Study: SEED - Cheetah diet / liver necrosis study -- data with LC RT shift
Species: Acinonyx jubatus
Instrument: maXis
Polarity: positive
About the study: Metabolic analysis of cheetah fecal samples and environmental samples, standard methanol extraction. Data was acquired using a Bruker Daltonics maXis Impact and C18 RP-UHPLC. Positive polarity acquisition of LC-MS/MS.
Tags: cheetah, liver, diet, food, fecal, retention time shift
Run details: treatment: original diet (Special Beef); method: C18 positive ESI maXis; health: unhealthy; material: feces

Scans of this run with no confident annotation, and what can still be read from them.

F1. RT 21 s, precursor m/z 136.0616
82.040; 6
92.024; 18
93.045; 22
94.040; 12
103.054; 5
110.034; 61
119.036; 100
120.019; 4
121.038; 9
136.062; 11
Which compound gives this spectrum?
The ion is C5H6N5+. Class: Imidazopyrimidines. This scan alone may not settle the call.
Assigned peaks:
- m/z 136.062 C5H6N5+ (precursor)
- m/z 119.036 C5H3N4+ (loss of NH3)
- m/z 94.040 C4H4N3+ (loss of CH2N2)
- m/z 92.024 C4H2N3+ (loss of CH4N2)
- m/z 82.040 C3H4N3+ (loss of C2H2N2)

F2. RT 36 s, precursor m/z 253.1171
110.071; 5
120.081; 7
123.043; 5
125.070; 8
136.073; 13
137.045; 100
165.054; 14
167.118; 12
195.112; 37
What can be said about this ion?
Low-mass fragments fit 110.071 C5H8N3+. No confident formula. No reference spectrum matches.

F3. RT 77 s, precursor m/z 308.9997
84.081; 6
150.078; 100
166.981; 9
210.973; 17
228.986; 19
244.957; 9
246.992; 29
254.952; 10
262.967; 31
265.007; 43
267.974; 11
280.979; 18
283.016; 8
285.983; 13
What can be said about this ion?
Reads as inorganic or metal-containing ion.
